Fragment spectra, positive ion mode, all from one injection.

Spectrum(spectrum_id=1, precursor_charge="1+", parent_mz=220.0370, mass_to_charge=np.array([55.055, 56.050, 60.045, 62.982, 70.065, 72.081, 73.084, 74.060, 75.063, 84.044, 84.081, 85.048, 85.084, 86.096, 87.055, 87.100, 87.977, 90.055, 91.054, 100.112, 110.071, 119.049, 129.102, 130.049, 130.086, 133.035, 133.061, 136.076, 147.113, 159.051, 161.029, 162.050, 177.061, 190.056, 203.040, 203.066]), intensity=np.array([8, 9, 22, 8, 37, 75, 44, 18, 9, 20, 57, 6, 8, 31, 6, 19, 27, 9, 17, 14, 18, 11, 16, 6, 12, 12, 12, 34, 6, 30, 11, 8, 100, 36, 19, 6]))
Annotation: Composition C9H11KNO3+; not identified further. RT = 20 s

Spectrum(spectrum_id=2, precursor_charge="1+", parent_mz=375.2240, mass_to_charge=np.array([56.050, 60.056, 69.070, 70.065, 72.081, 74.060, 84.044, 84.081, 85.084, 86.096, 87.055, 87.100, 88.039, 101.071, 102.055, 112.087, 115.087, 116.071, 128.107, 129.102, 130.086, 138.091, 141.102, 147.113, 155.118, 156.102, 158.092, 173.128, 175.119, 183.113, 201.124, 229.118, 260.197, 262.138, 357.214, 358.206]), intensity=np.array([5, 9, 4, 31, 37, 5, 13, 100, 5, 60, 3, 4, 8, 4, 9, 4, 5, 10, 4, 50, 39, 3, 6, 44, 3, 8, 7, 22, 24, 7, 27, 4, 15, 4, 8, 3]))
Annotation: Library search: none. Ranked ion formulas (unconfirmed): C16H31N4O6+ 0.89. The first would be C16H30N4O6 as [M+H]+. Assuming C16H31N4O6+: peaks explained: 357.214 C16H29N4O5+, 260.197 C12H26N3O3+, 201.124 C9H17N2O3+, 183.113 C9H15N2O2+, 175.119 C6H15N4O2+, 173.128 C8H17N2O2+, 158.092 C6H12N3O2+, 156.102 C8H14NO2+, 147.113 C6H15N2O2+, 141.102 C7H13N2O+, 130.086 C6H12NO2+, 129.102 C6H13N2O+, 116.071 C5H10NO2+, 115.087 C5H11N2O+, 112.087 C5H10N3+, 102.055 C4H8NO2+, 101.071 C4H9N2O+, 88.039 C3H6NO2+, 86.096 C5H12N+, 84.081 C5H10N+, 84.044 C4H6NO+, 74.060 C3H8NO+, 72.081 C4H10N+, 70.065 C4H8N+, 69.070 C5H9+, 56.050 C3H6N+. RT = 21 s

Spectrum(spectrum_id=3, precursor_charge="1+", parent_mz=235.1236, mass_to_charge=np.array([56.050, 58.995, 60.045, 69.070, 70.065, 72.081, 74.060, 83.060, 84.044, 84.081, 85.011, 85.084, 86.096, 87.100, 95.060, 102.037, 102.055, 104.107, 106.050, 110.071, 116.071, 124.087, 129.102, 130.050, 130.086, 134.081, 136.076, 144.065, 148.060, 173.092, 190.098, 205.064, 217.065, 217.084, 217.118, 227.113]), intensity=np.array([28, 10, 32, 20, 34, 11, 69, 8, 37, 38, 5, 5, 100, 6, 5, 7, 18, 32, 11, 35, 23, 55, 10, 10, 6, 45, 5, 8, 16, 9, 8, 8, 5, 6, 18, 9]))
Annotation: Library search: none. Formula: undetermined. Fragments with one fitting formula: 130.086 C6H12NO2+, 129.102 C6H13N2O+, 116.071 C5H10NO2+, 104.107 C5H14NO+, 102.055 C4H8NO2+, 86.096 C5H12N+, 84.081 C5H10N+, 84.044 C4H6NO+, 83.060 C4H7N2+, 74.060 C3H8NO+, 72.081 C4H10N+, 70.065 C4H8N+, 69.070 C5H9+, 60.045 C2H6NO+, 56.050 C3H6N+. RT = 24 s

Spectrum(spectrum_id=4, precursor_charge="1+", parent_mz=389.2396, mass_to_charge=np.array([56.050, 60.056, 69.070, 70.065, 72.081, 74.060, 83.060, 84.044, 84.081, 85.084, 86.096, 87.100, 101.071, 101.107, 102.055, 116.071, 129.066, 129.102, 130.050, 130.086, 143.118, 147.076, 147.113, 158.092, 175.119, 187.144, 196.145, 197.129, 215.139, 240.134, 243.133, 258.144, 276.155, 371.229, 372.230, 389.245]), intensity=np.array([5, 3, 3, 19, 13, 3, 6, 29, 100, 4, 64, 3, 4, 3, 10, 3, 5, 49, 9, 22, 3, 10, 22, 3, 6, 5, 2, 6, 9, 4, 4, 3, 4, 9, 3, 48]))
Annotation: Tentatively glutamylleucyllysine, CC(C)CC(NC(=O)C(N)CCC(=O)O)C(=O)NC(CCCCN)C(=O)O or a related isomer (C17H32N4O6, [M+H]+). Likely class: Polypeptides. RT = 30 s.
Ranked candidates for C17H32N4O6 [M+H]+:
  glutamylleucyllysine, CC(C)CC(NC(=O)C(N)CCC(=O)O)C(=O)NC(CCCCN)C(=O)O (0.21)
  leucylglutamyllysine, CC(C)CC(N)C(=O)NC(CCC(=O)O)C(=O)NC(CCCCN)C(=O)O (0.09)
  glutamylisoleucyllysine, CCC(C)C(NC(=O)C(N)CCC(=O)O)C(=O)NC(CCCCN)C(=O)O (0.06)
  IEK, CCC(C)C(N)C(=O)NC(CCC(=O)O)C(=O)NC(CCCCN)C(=O)O (0.04)
  none of these (0.60)
Assigned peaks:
  56.050: C3H6N+
  70.065: C4H8N+
  72.081: C4H10N+
  83.060: C4H7N2+
  84.044: C4H6NO+
  84.081: C5H10N+
  86.096: C5H12N+
  101.071: C4H9N2O+
  102.055: C4H8NO2+
  129.066: C5H9N2O2+
  129.102: C6H13N2O+
  130.050: C5H8NO3+
  130.086: C6H12NO2+
  147.076: C5H11N2O3+
  147.113: C6H15N2O2+
  175.119: C6H15N4O2+
  187.144: C9H19N2O2+
  197.129: C10H17N2O2+
  215.139: C10H19N2O3+
  240.134: C11H18N3O3+
  371.229: C17H31N4O5+ (loss of H2O)

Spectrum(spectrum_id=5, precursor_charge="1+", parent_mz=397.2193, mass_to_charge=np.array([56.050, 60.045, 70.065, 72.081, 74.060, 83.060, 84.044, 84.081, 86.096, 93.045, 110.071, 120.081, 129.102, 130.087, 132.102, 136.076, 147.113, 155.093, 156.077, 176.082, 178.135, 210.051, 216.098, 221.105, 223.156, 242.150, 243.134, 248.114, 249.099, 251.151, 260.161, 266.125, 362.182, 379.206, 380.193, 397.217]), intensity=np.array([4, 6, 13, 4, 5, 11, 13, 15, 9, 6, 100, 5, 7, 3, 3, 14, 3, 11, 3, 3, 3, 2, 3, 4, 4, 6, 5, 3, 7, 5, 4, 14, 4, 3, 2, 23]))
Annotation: Tentatively CC(C)CC(NC(=O)C(CCC(N)=O)NC(=O)C(N)Cc1cnc[nH]1)C(=O)O or a related isomer (C17H28N6O5, [M+H]+). Likely class: Polypeptides. RT = 35 s.
Assigned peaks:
  60.045: C2H6NO+
  70.065: C4H8N+
  74.060: C3H8NO+
  83.060: C4H7N2+
  84.044: C4H6NO+
  84.081: C5H10N+
  86.096: C5H12N+
  93.045: C5H5N2+
  110.071: C5H8N3+
  120.081: C8H10N+
  129.102: C6H13N2O+
  136.076: C8H10NO+
  155.093: C6H11N4O+
  242.150: C11H20N3O3+
  243.134: C11H19N2O4+
  249.099: C11H13N4O3+
  251.151: C12H19N4O2+
  260.161: C11H22N3O4+
  266.125: C11H16N5O3+
  397.217: precursor

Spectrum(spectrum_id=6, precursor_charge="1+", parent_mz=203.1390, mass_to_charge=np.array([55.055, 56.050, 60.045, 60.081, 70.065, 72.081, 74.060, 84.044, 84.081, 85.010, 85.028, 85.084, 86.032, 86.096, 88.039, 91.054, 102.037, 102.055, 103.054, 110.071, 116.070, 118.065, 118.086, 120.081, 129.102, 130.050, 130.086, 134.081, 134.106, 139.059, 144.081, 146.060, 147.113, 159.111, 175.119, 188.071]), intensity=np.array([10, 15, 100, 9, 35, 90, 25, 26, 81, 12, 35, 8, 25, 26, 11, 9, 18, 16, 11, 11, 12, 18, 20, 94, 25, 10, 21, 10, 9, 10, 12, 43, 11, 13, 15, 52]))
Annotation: C9H19N2O3+; most likely C9H18N2O3 as [M+H]+. No structure assigned. RT = 36 s.
Assigned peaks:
  55.055: C4H7+
  56.050: C3H6N+
  60.045: C2H6NO+
  60.081: C3H10N+
  70.065: C4H8N+
  72.081: C4H10N+
  74.060: C3H8NO+
  84.044: C4H6NO+
  84.081: C5H10N+
  85.028: C4H5O2+
  86.096: C5H12N+
  88.039: C3H6NO2+
  91.054: C7H7+
  102.055: C4H8NO2+
  103.054: C8H7+
  116.070: C5H10NO2+ (loss of C4H9NO)
  118.065: C8H8N+ (loss of CH11NO3)
  118.086: C5H12NO2+ (loss of C4H7NO)
  120.081: C8H10N+ (loss of CH9NO3)
  129.102: C6H13N2O+ (loss of C3H6O2)
  130.050: C5H8NO3+ (loss of C4H11N)
  130.086: C6H12NO2+ (loss of C3H7NO)
  134.081: C5H12NO3+ (loss of C4H7N)
  147.113: C6H15N2O2+ (loss of C3H4O)

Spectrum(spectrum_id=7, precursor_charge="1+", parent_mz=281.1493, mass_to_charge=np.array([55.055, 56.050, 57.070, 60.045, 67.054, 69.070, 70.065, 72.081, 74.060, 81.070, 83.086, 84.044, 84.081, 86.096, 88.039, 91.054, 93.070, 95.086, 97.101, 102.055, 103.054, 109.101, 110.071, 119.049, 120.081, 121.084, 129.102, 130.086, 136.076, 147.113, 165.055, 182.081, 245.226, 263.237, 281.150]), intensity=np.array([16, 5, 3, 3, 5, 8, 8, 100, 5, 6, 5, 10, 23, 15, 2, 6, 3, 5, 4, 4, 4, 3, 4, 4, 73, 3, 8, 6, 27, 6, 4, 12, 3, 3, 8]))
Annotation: Tentatively Val-Tyr, CC(C)C(N)C(=O)NC(Cc1ccc(O)cc1)C(=O)O or a related isomer (C14H20N2O4, [M+H]+). Likely class: Carboxylic acids and derivatives. RT = 41 s.
Ranked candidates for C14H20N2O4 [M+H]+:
  Val-Tyr, CC(C)C(N)C(=O)NC(Cc1ccc(O)cc1)C(=O)O (0.54)
  none of these (0.46)
Assigned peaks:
  55.055: C4H7+
  56.050: C3H6N+
  67.054: C5H7+
  69.070: C5H9+
  70.065: C4H8N+
  72.081: C4H10N+
  74.060: C3H8NO+
  81.070: C6H9+
  83.086: C6H11+
  84.044: C4H6NO+
  84.081: C5H10N+
  86.096: C5H12N+
  91.054: C7H7+
  95.086: C7H11+
  102.055: C4H8NO2+
  119.049: C8H7O+
  120.081: C8H10N+
  129.102: C6H13N2O+
  130.086: C6H12NO2+
  136.076: C8H10NO+
  147.113: C6H15N2O2+
  182.081: C9H12NO3+ (loss of C5H9NO)
  281.150: precursor

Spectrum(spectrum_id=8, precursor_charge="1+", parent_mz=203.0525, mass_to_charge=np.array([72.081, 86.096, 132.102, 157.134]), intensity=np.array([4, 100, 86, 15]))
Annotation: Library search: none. Formula: undetermined. RT = 47 s

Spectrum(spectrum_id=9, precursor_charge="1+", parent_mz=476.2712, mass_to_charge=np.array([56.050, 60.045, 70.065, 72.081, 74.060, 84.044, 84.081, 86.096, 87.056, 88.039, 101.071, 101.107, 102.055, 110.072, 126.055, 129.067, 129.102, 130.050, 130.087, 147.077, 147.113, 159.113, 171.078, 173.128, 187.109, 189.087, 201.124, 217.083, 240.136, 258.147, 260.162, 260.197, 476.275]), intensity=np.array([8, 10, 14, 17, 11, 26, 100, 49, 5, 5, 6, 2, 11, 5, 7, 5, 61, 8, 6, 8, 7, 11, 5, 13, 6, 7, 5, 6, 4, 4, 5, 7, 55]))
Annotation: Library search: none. Ranked ion formulas (unconfirmed): C20H38N5O8+ 0.37. Fragments with one fitting formula: 173.128 C8H17N2O2+, 159.113 C7H15N2O2+, 147.113 C6H15N2O2+, 147.077 C5H11N2O3+, 130.050 C5H8NO3+, 129.102 C6H13N2O+, 126.055 C6H8NO2+, 102.055 C4H8NO2+, 101.071 C4H9N2O+, 86.096 C5H12N+, 84.081 C5H10N+, 84.044 C4H6NO+, 74.060 C3H8NO+, 72.081 C4H10N+, 70.065 C4H8N+, 60.045 C2H6NO+, 56.050 C3H6N+. RT = 52 s

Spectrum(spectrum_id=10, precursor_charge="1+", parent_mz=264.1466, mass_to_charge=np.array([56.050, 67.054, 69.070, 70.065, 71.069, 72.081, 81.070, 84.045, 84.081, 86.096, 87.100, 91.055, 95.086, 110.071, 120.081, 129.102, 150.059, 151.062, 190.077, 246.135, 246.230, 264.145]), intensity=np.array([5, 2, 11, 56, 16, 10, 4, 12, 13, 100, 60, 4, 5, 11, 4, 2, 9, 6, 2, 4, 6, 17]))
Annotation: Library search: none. Formula: undetermined. Fragments with one fitting formula: 151.062 C6H7N4O+, 110.071 C5H8N3+, 95.086 C7H11+, 86.096 C5H12N+, 84.081 C5H10N+, 84.045 C4H6NO+, 72.081 C4H10N+, 70.065 C4H8N+, 69.070 C5H9+, 56.050 C3H6N+. RT = 127 s

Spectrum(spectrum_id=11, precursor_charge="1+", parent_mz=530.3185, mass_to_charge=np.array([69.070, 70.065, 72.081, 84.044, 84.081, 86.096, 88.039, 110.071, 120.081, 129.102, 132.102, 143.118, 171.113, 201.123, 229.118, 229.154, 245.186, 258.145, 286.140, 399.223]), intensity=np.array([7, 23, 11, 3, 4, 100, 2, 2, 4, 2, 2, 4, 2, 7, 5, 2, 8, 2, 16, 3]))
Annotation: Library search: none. Formula: undetermined. Fragments with one fitting formula: 86.096 C5H12N+, 72.081 C4H10N+, 70.065 C4H8N+, 69.070 C5H9+. RT = 151 s

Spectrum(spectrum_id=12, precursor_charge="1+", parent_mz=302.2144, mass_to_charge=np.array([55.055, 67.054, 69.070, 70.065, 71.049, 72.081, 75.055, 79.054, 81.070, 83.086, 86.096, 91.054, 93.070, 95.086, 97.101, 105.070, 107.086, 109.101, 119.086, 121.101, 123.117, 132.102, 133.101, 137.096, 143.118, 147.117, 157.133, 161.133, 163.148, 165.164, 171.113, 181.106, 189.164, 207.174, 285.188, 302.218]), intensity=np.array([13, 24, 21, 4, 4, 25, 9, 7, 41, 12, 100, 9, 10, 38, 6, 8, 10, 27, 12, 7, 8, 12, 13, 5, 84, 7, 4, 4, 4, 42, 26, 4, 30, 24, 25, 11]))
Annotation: Tentative composition C16H32NO2S+. This scan alone may not settle the call. RT = 168 s.
Assigned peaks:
  55.055: C4H7+
  67.054: C5H7+
  69.070: C5H9+
  70.065: C4H8N+
  71.049: C4H7O+
  72.081: C4H10N+
  79.054: C6H7+
  81.070: C6H9+
  83.086: C6H11+
  86.096: C5H12N+
  91.054: C7H7+
  93.070: C7H9+
  95.086: C7H11+
  97.101: C7H13+
  105.070: C8H9+
  107.086: C8H11+
  109.101: C8H13+
  119.086: C9H11+
  121.101: C9H13+
  123.117: C9H15+
  132.102: C6H14NO2+
  133.101: C10H13+
  137.096: C9H13O+
  147.117: C11H15+
  163.148: C12H19+
  165.164: C12H21+
  189.164: C14H21+
  207.174: C14H23O+ (loss of C2H9NOS)
  285.188: C16H29O2S+ (loss of NH3)
  302.218: precursor

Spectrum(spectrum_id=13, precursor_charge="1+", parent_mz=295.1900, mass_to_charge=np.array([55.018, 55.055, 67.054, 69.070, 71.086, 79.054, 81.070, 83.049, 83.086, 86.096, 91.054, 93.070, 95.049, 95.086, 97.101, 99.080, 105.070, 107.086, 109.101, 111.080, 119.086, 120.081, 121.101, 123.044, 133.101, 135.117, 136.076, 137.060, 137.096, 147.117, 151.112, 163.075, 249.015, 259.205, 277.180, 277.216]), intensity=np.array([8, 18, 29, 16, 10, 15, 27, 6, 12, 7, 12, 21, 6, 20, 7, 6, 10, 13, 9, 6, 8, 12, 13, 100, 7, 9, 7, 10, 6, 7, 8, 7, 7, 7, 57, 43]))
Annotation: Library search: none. Formula: undetermined. Neutral losses: H2O to 277.180. Fragments with one fitting formula: 151.112 C10H15O+, 147.117 C11H15+, 137.096 C9H13O+, 135.117 C10H15+, 133.101 C10H13+, 123.044 C7H7O2+, 121.101 C9H13+, 120.081 C8H10N+, 119.086 C9H11+, 111.080 C7H11O+, 109.101 C8H13+, 107.086 C8H11+, 105.070 C8H9+, 99.080 C6H11O+, 97.101 C7H13+, 95.086 C7H11+, 95.049 C6H7O+, 93.070 C7H9+, 91.054 C7H7+, 86.096 C5H12N+, 83.086 C6H11+, 83.049 C5H7O+, 81.070 C6H9+, 79.054 C6H7+, 71.086 C5H11+, 69.070 C5H9+, 67.054 C5H7+, 55.055 C4H7+, 55.018 C3H3O+. RT = 169 s

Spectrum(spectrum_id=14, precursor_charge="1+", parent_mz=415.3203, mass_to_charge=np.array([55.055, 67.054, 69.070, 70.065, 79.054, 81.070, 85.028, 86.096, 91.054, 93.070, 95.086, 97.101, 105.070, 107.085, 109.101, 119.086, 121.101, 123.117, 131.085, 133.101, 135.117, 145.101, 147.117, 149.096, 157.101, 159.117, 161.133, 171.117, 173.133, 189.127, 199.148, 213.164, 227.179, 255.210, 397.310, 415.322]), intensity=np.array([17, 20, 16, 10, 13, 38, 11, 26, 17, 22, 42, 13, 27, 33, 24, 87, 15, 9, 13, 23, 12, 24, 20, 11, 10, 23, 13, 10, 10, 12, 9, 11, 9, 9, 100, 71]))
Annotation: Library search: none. Formula: undetermined. Neutral losses: H2O to 397.310. Fragments with one fitting formula: 173.133 C13H17+, 171.117 C13H15+, 161.133 C12H17+, 159.117 C12H15+, 157.101 C12H13+, 149.096 C10H13O+, 147.117 C11H15+, 145.101 C11H13+, 135.117 C10H15+, 133.101 C10H13+, 131.085 C10H11+, 123.117 C9H15+, 121.101 C9H13+, 119.086 C9H11+, 109.101 C8H13+, 107.085 C8H11+, 105.070 C8H9+, 97.101 C7H13+, 95.086 C7H11+, 93.070 C7H9+, 91.054 C7H7+, 86.096 C5H12N+, 85.028 C4H5O2+, 81.070 C6H9+, 79.054 C6H7+, 70.065 C4H8N+, 69.070 C5H9+, 67.054 C5H7+, 55.055 C4H7+. RT = 172 s

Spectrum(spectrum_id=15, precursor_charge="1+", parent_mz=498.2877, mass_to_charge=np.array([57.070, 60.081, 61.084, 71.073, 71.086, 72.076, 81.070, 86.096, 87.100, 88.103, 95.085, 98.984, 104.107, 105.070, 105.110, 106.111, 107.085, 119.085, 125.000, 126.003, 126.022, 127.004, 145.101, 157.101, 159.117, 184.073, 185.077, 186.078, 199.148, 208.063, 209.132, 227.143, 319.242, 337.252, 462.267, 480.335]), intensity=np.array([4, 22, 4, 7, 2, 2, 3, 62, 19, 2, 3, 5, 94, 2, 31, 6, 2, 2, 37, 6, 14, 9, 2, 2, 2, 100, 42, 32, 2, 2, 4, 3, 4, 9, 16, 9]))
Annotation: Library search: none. Formula: undetermined. Neutral losses: 2 H2O to 462.267. Fragments with one fitting formula: 104.107 C5H14NO+, 86.096 C5H12N+, 60.081 C3H10N+. RT = 178 s

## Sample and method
Source: Mus musculus
Acquired on: Q Exactive
Sample: method: reverse phase C8, positive ESI, Q Exactive Plus, ddMS2; treatment: Trypanosoma cruzi infection; health: Chagas disease; time: 89 days post infection; material: cecum tissue
Study: Mice GIMap Large-Intestine Positive
MassIVE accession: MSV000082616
